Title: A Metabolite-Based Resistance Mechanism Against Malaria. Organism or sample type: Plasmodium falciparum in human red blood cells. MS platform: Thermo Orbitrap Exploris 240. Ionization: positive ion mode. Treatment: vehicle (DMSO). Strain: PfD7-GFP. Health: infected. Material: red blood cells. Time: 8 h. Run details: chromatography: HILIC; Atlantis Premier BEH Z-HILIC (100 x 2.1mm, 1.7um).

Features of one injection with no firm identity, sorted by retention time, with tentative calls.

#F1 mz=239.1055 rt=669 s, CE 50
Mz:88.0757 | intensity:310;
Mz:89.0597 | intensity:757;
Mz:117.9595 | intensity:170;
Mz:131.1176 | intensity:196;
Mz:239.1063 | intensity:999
Tentatively 4-(2-Hydroxyethyl)-1-piperazineethanesulfonic acid, O=S(=O)(O)CCN1CCN(CCO)CC1 (C8H18N2O4S, [M+H]+). The spectrum may be mixed.
Candidates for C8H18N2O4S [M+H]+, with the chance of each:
4-(2-Hydroxyethyl)-1-piperazineethanesulfonic acid, O=S(=O)(O)CCN1CCN(CCO)CC1 (60%)
not listed (40%)
Peaks:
239.1063: C8H19N2O4S+ precursor
131.1176: C6H15N2O+
117.9595: C2NO3S+
89.0597: C4H9O2+
88.0757: C4H10NO+

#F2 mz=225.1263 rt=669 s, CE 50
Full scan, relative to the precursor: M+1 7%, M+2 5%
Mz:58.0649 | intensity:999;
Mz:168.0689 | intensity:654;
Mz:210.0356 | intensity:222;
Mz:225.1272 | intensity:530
Likely formula C8H20N2O3S ([M+H]+, ion C8H21N2O3S+).
Peaks:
225.1272: C8H21N2O3S+ precursor
168.0689: C5H14NO3S+ (loss of C3H7N)
58.0649: C3H8N+

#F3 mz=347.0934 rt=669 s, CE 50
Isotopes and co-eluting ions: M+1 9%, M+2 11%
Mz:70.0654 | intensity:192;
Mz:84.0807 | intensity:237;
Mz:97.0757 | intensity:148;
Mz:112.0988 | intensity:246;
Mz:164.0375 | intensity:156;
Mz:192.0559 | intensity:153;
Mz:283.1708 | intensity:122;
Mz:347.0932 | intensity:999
Likely formula C10H22N2O7S2 ([M+H]+, ion C10H23N2O7S2+). This scan alone may not settle the call.
Candidates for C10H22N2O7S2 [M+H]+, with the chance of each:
O=S(=O)(O)CCOCCN1CCN(CCS(=O)(=O)O)CC1 (in silico) (19%)
O=S(=O)(O)CCOS(=O)(=O)CCN1CCN(CCO)CC1 (5%)
not listed (76%)
Peaks:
347.0932: C10H23N2O7S2+ precursor
164.0375: C5H10NO3S+
97.0757: C5H9N2+
84.0807: C5H10N+
70.0654: C4H8N+
